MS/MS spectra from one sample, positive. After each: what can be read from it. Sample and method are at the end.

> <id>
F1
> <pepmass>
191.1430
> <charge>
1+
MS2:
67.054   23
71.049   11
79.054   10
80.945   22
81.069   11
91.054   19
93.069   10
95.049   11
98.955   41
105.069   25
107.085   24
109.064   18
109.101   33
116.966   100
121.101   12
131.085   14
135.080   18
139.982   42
Mass differences fit C4H8 to 135.080. Composition C13H19O+; not identified further. This scan alone may not settle the call. Estimated probability 0.97. Retention time: 6.7 min.
Candidates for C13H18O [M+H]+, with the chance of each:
- 4-(2,6,6-trimethylcyclohex-2-en-1-ylidene)but-3-en-2-one, CC(=O)C=C=C1C(C)=CCCC1(C)C: 21%
- 4-(6,6-dimethyl-2-bicyclo[3.1.1]hept-2-enyl)but-3-en-2-one, CC(=O)C=CC1=CCC2CC1C2(C)C: 14%
- something else: 65%

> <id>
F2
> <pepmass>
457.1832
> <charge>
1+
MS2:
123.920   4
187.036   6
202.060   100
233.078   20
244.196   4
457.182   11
Formula candidates: C23H30NaO8+, score 0.50. Retention time: 6.7 min.

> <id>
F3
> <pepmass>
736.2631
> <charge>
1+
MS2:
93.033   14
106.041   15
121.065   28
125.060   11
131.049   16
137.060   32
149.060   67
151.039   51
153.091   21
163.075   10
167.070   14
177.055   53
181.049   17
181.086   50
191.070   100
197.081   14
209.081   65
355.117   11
Low-mass fragments fit 167.070 C9H11O3+, 153.091 C9H13O2+, 137.060 C8H9O2+, 121.065 C8H9O+, 93.033 C6H5O+. Formula candidates: C31H46NO19+, score 0.13. Retention time: 6.8 min.

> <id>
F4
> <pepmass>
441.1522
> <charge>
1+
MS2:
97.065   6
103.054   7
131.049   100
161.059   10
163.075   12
Likely formula C22H26O8 ([M+Na]+, ion C22H26NaO8+). Estimated probability 0.81. Retention time: 6.8 min.

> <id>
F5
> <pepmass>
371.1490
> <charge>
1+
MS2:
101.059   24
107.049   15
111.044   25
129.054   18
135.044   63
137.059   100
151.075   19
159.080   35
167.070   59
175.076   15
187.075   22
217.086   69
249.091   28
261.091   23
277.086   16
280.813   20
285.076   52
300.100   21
[M+H-H2O]+ of C21H24O7; probably Medioresil, COc1cc(C2OCC3C(c4cc(OC)c(O)c(OC)c4)OCC23)ccc1O or a near isomer. Estimated probability 0.85. Retention time: 6.9 min.
Candidates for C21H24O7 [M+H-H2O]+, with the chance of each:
- Medioresil, COc1cc(C2OCC3C(c4cc(OC)c(O)c(OC)c4)OCC23)ccc1O: 40%
- something else: 60%

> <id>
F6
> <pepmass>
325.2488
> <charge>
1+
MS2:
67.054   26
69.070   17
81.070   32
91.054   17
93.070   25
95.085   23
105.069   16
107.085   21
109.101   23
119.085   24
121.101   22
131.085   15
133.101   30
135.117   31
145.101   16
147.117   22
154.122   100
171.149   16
Tentative composition C18H33N2O3+. This spectrum alone may not be enough to confirm it. Estimated probability 0.69. Retention time: 7.1 min.

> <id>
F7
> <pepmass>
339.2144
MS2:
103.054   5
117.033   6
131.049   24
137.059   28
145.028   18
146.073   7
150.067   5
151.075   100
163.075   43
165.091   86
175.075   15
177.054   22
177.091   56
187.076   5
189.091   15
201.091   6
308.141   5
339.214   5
Low-mass fragments fit 103.054 C8H7+. Retention time: 7.1 min.

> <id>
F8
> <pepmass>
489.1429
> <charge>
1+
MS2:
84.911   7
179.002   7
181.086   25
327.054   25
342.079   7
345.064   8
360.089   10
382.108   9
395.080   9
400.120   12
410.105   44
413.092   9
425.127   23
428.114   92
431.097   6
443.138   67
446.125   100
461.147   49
Mass differences fit CO to 461.147. Formula candidates: C30H21N2O5+, score 0.12. Retention time: 7.2 min.

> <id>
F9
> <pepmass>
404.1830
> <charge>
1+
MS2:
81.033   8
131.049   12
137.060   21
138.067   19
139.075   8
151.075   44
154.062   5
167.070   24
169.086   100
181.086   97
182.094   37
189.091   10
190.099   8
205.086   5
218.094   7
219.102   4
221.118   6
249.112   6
Low-mass fragments fit 169.086 C9H13O3+, 167.070 C9H11O3+, 151.075 C9H11O2+, 139.075 C8H11O2+, 137.060 C8H9O2+. Formula candidates: C18H31NO7P+, score 0.69. Retention time: 7.2 min.

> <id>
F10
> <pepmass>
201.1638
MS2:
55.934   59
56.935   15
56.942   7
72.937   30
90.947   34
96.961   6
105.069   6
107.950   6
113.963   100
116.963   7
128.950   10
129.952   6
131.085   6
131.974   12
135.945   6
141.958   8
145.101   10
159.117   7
Tentative composition C15H21+. Some main peaks are unassigned, so the spectrum may be mixed. Retention time: 7.3 min.

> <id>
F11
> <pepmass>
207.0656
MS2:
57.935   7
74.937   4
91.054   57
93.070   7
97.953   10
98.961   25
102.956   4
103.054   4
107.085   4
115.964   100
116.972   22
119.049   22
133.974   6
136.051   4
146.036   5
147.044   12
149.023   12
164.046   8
Mass differences fit C2H4O2 to 147.044. Composition C11H11O4+; not identified further. Some main peaks are unassigned, so the spectrum may be mixed. Retention time: 7.3 min.

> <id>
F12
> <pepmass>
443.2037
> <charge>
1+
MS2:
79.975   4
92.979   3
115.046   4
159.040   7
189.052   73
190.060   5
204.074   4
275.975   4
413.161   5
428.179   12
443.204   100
Unassigned. Retention time: 7.3 min.

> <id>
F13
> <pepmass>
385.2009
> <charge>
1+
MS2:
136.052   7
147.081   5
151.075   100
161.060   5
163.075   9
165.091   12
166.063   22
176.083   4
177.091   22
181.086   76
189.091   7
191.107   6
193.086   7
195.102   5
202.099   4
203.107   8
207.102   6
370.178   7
Tentative composition C23H29O5+. Estimated probability 0.87. Retention time: 7.3 min.

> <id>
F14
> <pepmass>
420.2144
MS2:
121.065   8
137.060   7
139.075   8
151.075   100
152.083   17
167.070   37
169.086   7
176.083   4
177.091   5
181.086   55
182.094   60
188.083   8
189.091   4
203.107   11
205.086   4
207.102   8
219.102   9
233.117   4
Low-mass fragments fit 167.070 C9H11O3+, 151.075 C9H11O2+, 139.075 C8H11O2+, 137.060 C8H9O2+, 121.065 C8H9O+. Formula candidates: C19H35NO7P+, score 0.23. Retention time: 7.3 min.

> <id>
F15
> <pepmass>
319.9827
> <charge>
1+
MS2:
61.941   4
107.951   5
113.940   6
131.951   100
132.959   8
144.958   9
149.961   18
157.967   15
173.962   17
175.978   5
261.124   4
Reads as inorganic or metal-containing ion. Estimated probability 0.80. Retention time: 7.4 min.

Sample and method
Organism: Piper nigrum
This injection: method: Orbitrap ID-X, LC-MS/MS
Title: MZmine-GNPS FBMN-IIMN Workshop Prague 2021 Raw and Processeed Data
